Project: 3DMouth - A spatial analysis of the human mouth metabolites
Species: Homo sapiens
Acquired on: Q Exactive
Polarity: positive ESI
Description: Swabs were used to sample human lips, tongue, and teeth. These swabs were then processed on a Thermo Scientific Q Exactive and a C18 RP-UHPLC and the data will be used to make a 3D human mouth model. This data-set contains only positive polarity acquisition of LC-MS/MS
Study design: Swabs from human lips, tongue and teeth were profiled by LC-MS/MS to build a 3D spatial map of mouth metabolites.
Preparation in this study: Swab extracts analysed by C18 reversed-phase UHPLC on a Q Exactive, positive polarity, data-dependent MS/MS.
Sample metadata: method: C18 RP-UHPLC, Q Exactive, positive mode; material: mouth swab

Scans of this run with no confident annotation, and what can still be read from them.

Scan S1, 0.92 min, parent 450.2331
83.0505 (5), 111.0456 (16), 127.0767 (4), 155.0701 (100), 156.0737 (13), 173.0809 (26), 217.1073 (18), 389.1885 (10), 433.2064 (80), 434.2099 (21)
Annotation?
Likely 1,4,7,14,17,20-hexaoxacyclohexacosane-8,13,21,26-tetrone, O=C1CCCCC(=O)OCCOCCOC(=O)CCCCC(=O)OCCOCCO1 (C20H32O10, [M+NH4]+). Likely class: Carboxylic acids and derivatives. Estimated probability 0.74.
Peak assignments: 83.0505 C5H7O+; 111.0456 C6H7O2+; 127.0767 C7H11O2+; 173.0809 C8H13O4+; 217.1073 C10H17O5+; 433.2064 C20H33O10+ (NH3 lost)
Candidates for C20H32O10 [M+NH4]+, with the chance of each: 1,4,7,14,17,20-hexaoxacyclohexacosane-8,13,21,26-tetrone, O=C1CCCCC(=O)OCCOCCOC(=O)CCCCC(=O)OCCOCCO1 (74%); something else (26%)

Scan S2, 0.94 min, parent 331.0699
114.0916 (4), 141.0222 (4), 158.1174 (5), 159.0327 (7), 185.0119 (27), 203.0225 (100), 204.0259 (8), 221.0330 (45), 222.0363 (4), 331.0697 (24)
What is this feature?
Neutral losses: C6H10O4 to 185.0119. Candidate ion formulas, none certain: C12H16N2O7P+, score 0.62; C11H15N4O6S+, score 0.15. If right, neutral C12H15N2O7P, [M+H]+. If C12H16N2O7P+: fragments: 221.0330 C6H10N2O5P+, 203.0225 C6H8N2O4P+, 185.0119 C6H6N2O3P+. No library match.

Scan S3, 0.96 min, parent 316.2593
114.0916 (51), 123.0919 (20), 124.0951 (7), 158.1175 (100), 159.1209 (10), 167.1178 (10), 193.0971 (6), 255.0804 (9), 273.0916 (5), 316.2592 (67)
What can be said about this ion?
Candidate ion formulas, none certain: C16H34N3O3+, score 0.24. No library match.
